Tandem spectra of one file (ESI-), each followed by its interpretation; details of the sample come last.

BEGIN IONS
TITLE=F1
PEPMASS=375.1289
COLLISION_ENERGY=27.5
59.014 100 C2H3O2-
61.988 9
78.959 4
96.960 20
96.969 5
138.032 9
153.056 60 C8H9O3-
167.035 5 C8H7O4-
END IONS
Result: [M+CH3COO]- of C14H20O8; probably vanilloloside, COc1cc(CO)ccc1OC1OC(CO)C(O)C(O)C1O or a near isomer.
Chance of each structure for C14H20O8 [M+CH3COO]-: 85% vanilloloside, COc1cc(CO)ccc1OC1OC(CO)C(O)C(O)C1O; 15% other

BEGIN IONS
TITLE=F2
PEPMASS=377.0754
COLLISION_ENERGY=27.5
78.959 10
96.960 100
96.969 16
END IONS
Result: Likely inorganic or metal-containing ion.

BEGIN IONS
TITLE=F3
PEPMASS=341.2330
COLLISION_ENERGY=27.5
84.022 20
92.101 2
97.029 8 C5H5O2-
97.066 8 C6H9O-
125.098 3 C8H13O-
127.113 2 C8H15O-
171.102 45 C9H15O3- (loss of C10H18O2)
193.123 11 C12H17O2- (loss of C7H16O3)
211.133 4 C12H19O3- (loss of C7H14O2)
225.149 16 C13H21O3- (loss of C6H12O2)
243.160 6 C13H23O4- (loss of C6H10O)
341.233 100 precursor
END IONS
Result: Tentatively the lipid FA 18:2;O3 methyl ester (C19H34O5, [M-H]-).

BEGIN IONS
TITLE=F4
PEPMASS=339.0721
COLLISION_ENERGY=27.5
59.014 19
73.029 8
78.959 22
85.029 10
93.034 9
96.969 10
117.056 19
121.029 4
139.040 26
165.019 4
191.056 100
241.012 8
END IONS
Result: By mass alone: 139.040 C7H7O3-, 117.056 C5H9O3-, 93.034 C6H5O-, 85.029 C4H5O2-, 73.029 C3H5O2-, 59.014 C2H3O2-. Formula: undetermined. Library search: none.

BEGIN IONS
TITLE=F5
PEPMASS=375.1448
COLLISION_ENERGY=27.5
71.014 11 C3H3O2-
85.029 6 C4H5O2-
93.034 4 C6H5O-
101.024 5 C4H5O3-
106.042 13 C7H6O-•
107.050 24 C7H7O-
113.024 5 C5H5O3-
161.045 7 C6H9O5-
213.092 100 C14H13O2- (loss of C6H10O5)
END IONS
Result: C20H23O7-; most likely C20H24O7 as [M-H]-. No structure assigned.

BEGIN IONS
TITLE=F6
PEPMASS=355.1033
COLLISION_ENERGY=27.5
59.014 16 C2H3O2-
71.014 9 C3H3O2-
85.029 10 C4H5O2-
89.024 7 C3H5O3-
93.034 7 C6H5O-
132.021 23
134.037 15 C8H6O2-•
151.040 13 C8H7O3-
160.016 100
175.040 92 C10H7O3- (loss of C6H12O6)
191.056 42 C7H11O6- (loss of C9H8O3)
192.060 20
193.063 24
355.102 8 precursor
END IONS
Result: [M-H]- of C16H20O9; a weak lead is COc1cc(C=CC(=O)OC2C(O)OC(CO)C(O)C2O)ccc1O or something close to it. Likely class: Cinnamic acids and derivatives.
Chance of each structure for C16H20O9 [M-H]-: 6% Feruloyl Hexoside, COc1cc(C=CC(=O)OC2OC(CO)C(O)C(O)C2O)ccc1O; 4% COc1cc(C=CC(=O)OC2C(O)OC(CO)C(O)C2O)ccc1O; 3% HY-N2723, COc1cc(C=CC(=O)OCC2OC(O)C(O)C(O)C2O)ccc1O; 87% other

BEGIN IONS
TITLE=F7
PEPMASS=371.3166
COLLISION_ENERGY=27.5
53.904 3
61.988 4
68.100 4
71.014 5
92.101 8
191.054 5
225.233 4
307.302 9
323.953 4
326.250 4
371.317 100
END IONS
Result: Tentative composition C22H43O4-.

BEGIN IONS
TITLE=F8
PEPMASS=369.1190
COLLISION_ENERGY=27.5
59.014 100 C2H3O2-
147.045 67 C9H7O2-
END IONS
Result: [M+CH3COO]- of C15H18O7; a weak lead is 1-O-trans-cinnamoyl-beta-D-glucopyranose, O=C(C=Cc1ccccc1)OC1OC(CO)C(O)C(O)C1O or something close to it.
Chance of each structure for C15H18O7 [M+CH3COO]-: 60% 1-O-trans-cinnamoyl-beta-D-glucopyranose, O=C(C=Cc1ccccc1)OC1OC(CO)C(O)C(O)C1O; 12% 2-O-Cinnamoyl-glucopyranose, O=C(C=Cc1ccccc1)OC1C(O)OC(CO)C(O)C1O; 5% t-Cinnamoyl glucose, O=C(C=Cc1ccccc1)OCC1OC(O)C(O)C(O)C1O; 23% other

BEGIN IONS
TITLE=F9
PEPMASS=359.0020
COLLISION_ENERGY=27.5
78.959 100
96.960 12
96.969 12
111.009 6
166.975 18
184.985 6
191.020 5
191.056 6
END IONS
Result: Tentative formulas, best first: C9H12O13P-, score 0.64. Top candidate: [M-H]- of C9H13O13P. Under C9H12O13P-: peaks explained: 191.056 C7H11O6-, 191.020 C6H7O7-, 184.985 C3H6O7P-, 166.975 C3H4O6P-, 111.009 C5H3O3-, 96.969 H2O4P-, 78.959 O3P-. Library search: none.

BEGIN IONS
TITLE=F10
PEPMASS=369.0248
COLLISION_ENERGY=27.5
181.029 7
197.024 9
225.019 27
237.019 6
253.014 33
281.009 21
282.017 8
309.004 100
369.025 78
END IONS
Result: Tentative composition C18H9O9-.

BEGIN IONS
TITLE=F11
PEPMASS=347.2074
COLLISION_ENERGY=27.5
59.014 100 C2H3O2-
END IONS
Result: Tentative composition C17H31O7-.

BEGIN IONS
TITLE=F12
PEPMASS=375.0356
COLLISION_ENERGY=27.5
60.993 21 CHO3-
88.988 100 C2HO4-
133.029 14 C8H5O2-
151.003 7
175.039 4 C10H7O3- (loss of C7H4O7)
285.040 77 C15H9O6- (loss of C2H2O4)
END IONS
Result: Tentative composition C17H11O10-.

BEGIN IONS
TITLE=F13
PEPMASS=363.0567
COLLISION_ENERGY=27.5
57.035 5 C3H5O-
59.014 5 C2H3O2-
69.034 64 C4H5O-
71.014 9 C3H3O2-
78.959 19
85.029 89 C4H5O2-
96.960 75
96.969 21
111.009 8 C5H3O3-
112.016 21 C5H4O3-•
112.988 11 C4HO4-
113.024 43 C5H5O3-
157.014 100 C6H5O5-
175.025 5 C6H7O6- (loss of C7H8O6)
END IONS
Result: Tentative composition C13H15O12-.

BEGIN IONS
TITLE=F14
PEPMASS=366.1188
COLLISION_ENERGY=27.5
59.014 47 C2H3O2-
71.014 19 C3H3O2-
85.029 22 C4H5O2-
89.024 16 C3H5O3-
93.034 14 C6H5O-
142.066 66 C10H8N-
186.056 24 C11H8NO2- (loss of C6H12O6)
191.056 100 C7H11O6- (loss of C10H9NO2)
203.129 23
204.067 16 C11H10NO3- (loss of C6H10O5)
204.132 22
263.035 24
335.020 40
366.119 39 precursor
END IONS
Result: Tentative composition C17H20NO8-.
Chance of each structure for C17H21NO8 [M-H]-: 7% O=C(OC1OC(CO)C(O)C(O)C1O)C(O)Cc1cc2ccccc2[nH]1; 5% O=C(O)C(Cc1c[nH]c2ccccc12)OC1OC(CO)C(O)C(O)C1O (in silico); 3% COC(=O)c1ccc(C=CC(=O)NC2OC(CO)C(O)C(O)C2O)cc1; 85% other

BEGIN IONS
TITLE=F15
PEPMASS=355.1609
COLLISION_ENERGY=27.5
59.014 100 C2H3O2-
71.014 33 C3H3O2-
85.029 15 C4H5O2-
87.009 10 C3H3O3-
89.024 18 C3H5O3-
93.034 24 C6H5O-
101.024 21 C4H5O3-
113.024 12 C5H5O3-
121.029 39 C7H5O2-
161.045 13 C6H9O5- (loss of C8H18O5)
173.045 23 C7H9O5- (loss of C7H18O5)
181.051 12 C9H9O4- (loss of C5H18O6)
191.056 37 C7H11O6- (loss of C7H16O4)
295.140 58 C12H23O8- (loss of C2H4O2)
END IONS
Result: C14H27O10-; most likely C12H24O8 as [M+CH3COO]-. No structure assigned.

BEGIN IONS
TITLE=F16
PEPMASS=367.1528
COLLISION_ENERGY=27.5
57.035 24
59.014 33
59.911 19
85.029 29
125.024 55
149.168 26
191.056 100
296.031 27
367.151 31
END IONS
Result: By mass alone: 125.024 C6H5O3-, 85.029 C4H5O2-, 59.014 C2H3O2-, 57.035 C3H5O-. Tentative formulas, best first: C15H28O8P-, score 0.27. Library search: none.

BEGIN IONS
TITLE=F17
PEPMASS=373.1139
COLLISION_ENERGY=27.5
59.014 100 C2H3O2-
151.040 57 C8H7O3-
END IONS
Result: [M+CH3COO]- of C14H18O8; a weak lead is COC(=O)c1ccccc1OC1OC(CO)C(O)C(O)C1O or something close to it.
Chance of each structure for C14H18O8 [M+CH3COO]-: 53% COC(=O)c1ccccc1OC1OC(CO)C(O)C(O)C1O; 47% other

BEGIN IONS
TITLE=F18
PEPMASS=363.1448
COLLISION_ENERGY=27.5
121.029 16 C7H5O2-
122.037 16 C7H6O2-•
134.037 18 C8H6O2-•
135.045 8 C8H7O2-
146.037 21 C9H6O2-•
149.061 20 C9H9O2-
161.061 9 C10H9O2-
164.048 11 C9H8O3-•
165.055 10 C9H9O3- (loss of C10H14O4)
166.063 18 C9H10O3-•
167.071 100 C9H11O3- (loss of C10H12O4)
179.071 33 C10H11O3- (loss of C9H12O4)
221.082 5 C12H13O4- (loss of C7H10O3)
315.124 5 C18H19O5- (loss of CH4O2)
END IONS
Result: [M-H]- of C19H24O7, probably COc1cc(C(O)C(CO)Oc2ccc(CCCO)cc2O)ccc1O.
Chance of each structure for C19H24O7 [M-H]-: 72% COc1cc(C(O)C(CO)Oc2ccc(CCCO)cc2O)ccc1O; 28% other

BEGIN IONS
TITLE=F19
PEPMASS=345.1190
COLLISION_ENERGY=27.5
59.014 29 C2H3O2-
93.035 15 C6H5O-
121.029 43 C7H5O2-
123.045 100 C7H7O2-
191.056 15 C7H11O6- (loss of C8H10O3)
END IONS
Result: [M+CH3COO]- of C13H18O7; probably Salicin, OCc1ccccc1OC1OC(CO)C(O)C(O)C1O or a near isomer. Likely class: Organooxygen compounds.
Chance of each structure for C13H18O7 [M+CH3COO]-: 74% Salicin, OCc1ccccc1OC1OC(CO)C(O)C(O)C1O; 3% 6-[[2-(hydroxymethyl)phenoxy]methyl]oxane-2,3,4,5-tetrol, OCc1ccccc1OCC1OC(O)C(O)C(O)C1O; 3% OCc1ccccc1OC1C(O)OC(CO)C(O)C1O; 20% other

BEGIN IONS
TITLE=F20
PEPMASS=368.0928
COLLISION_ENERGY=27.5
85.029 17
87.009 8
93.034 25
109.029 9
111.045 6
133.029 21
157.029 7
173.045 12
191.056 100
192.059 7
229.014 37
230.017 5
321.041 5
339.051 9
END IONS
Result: By mass alone: 173.045 C7H9O5-, 111.045 C6H7O2-, 109.029 C6H5O2-, 93.034 C6H5O-, 87.009 C3H3O3-, 85.029 C4H5O2-. Formula: undetermined. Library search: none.

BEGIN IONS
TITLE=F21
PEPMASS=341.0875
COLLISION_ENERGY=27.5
135.045 100 C8H7O2-
179.035 70 C9H7O4- (loss of C6H10O5)
341.088 10 precursor
END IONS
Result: [M-H]- of C15H18O9; probably Caffeic acid 3-glucoside, O=C(O)C=Cc1ccc(O)c(OC2OC(CO)C(O)C(O)C2O)c1 or a near isomer.
Chance of each structure for C15H18O9 [M-H]-: 10% Glucocaffeic acid, O=C(O)C=Cc1ccc(OC2OC(CO)C(O)C(O)C2O)c(O)c1; 10% Caffeic acid hexoside, O=C(C=Cc1ccc(O)c(O)c1)OC1OC(CO)C(O)C(O)C1O; 6% Caffeic acid 3-glucoside, O=C(O)C=Cc1ccc(O)c(OC2OC(CO)C(O)C(O)C2O)c1; 74% other

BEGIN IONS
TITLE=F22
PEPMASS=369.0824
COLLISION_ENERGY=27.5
85.030 14 C4H5O2-
87.009 4 C3H3O3-
93.034 12 C6H5O-
109.029 20 C6H5O2-
133.029 17 C8H5O2-
151.040 8 C8H7O3-
173.045 4 C7H9O5- (loss of C9H8O5)
177.019 8 C9H5O4- (loss of C7H12O6)
191.056 100 C7H11O6- (loss of C9H6O4)
END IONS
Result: [M-H]- of C16H18O10; a weak lead is O=C(C=Cc1ccc(O)c(O)c1O)OC1CC(O)(C(=O)O)CC(O)C1O or something close to it.

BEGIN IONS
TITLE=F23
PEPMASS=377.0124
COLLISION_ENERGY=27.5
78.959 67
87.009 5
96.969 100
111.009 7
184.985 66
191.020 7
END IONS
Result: Tentative formulas, best first: C9H14O14P-, score 0.65. Top candidate: [M-H]- of C9H15O14P. Under C9H14O14P-: fragments: 191.020 C6H7O7-, 184.985 C3H6O7P-, 111.009 C5H3O3-, 96.969 H2O4P-, 87.009 C3H3O3-, 78.959 O3P-. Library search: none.

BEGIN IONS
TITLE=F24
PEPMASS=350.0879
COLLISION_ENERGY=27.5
144.045 100 C9H6NO-
END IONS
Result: Tentative composition C16H16NO8-.

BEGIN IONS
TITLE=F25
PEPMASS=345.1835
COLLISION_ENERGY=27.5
59.014 5 C2H3O2-
93.034 6 C6H5O-
121.102 8 C9H13-
191.057 18
211.134 60 C12H19O3- (loss of C6H11ClO)
291.196 100 C18H27O3- (loss of H3ClO)
309.207 8 C18H29O4- (loss of HCl)
END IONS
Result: C18H30ClO4-; most likely C18H30O4 as [M+Cl]-. No structure assigned.
Chance of each structure for C18H30O4 [M+Cl]-: 13% 12-[(Z)-1-hydroxyhex-3-enoxy]dodeca-9,11-dienoic acid, CCC=CCC(O)OC=CC=CCCCCCCCC(=O)O; 87% other

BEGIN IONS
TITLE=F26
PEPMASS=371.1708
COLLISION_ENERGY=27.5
59.014 100 C2H3O2-
191.056 9 C7H11O6- (loss of C11H16O2)
207.139 6 C13H19O2- (loss of C5H8O6)
END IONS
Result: C18H27O8-; most likely C18H28O8 as [M-H]-. No structure assigned.

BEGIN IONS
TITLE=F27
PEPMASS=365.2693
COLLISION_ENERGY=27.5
133.030 5 C8H5O2-
199.134 31 C11H19O3- (loss of C11H18O)
347.257 4
365.269 100 precursor
END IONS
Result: C22H37O4-; most likely C22H38O4 as [M-H]-. No structure assigned.
Chance of each structure for C22H38O4 [M-H]-: 8% Officinoic acid B, CCCCCCCC(C)=CC(=O)OC(C)CCCCC=C(C)CC(=O)O; 6% CCCCCC=CCC1(C)C(O)CC(=O)C1(C)CCCCCCC(=O)O; 86% other

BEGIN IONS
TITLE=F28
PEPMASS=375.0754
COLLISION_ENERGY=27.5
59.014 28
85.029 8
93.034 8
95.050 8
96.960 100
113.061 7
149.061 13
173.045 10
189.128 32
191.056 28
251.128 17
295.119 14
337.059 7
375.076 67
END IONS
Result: Mass differences fit SO3 to 295.119. Tentative formulas, best first: C15H19O9S-, score 0.66. Top candidate: [M-H]- of C15H20O9S. Under C15H19O9S-: fragments: 337.059 C12H17O9S-, 295.119 C15H19O6-, 251.128 C14H19O4-, 191.056 C7H11O6-, 189.128 C13H17O-, 173.045 C7H9O5-, 149.061 C9H9O2-, 113.061 C6H9O2-, 96.960 HO4S-, 95.050 C6H7O-, 93.034 C6H5O-, 85.029 C4H5O2-, 59.014 C2H3O2-. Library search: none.

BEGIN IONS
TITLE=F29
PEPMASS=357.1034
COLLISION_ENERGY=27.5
59.014 26 C2H3O2-
71.014 29 C3H3O2-
75.009 38 C2H3O3-
78.959 22
85.029 35 C4H5O2-
87.009 62 C3H3O3-
89.024 15 C3H5O3-
96.970 28
105.019 20 C3H5O4-
113.024 36 C5H5O3-
158.045 23
165.040 100 C5H9O6- (loss of C7H12O6)
175.061 14 C7H11O5- (loss of C5H10O7)
357.104 93 precursor
END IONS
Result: C12H21O12-; most likely C12H22O12 as [M-H]-. No structure assigned.

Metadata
Source given for the study: Nerium oleander
MS platform: Q Exactive
Data set: Reference metabolome of Nerium oleander, several tissues, redundant spectra removed
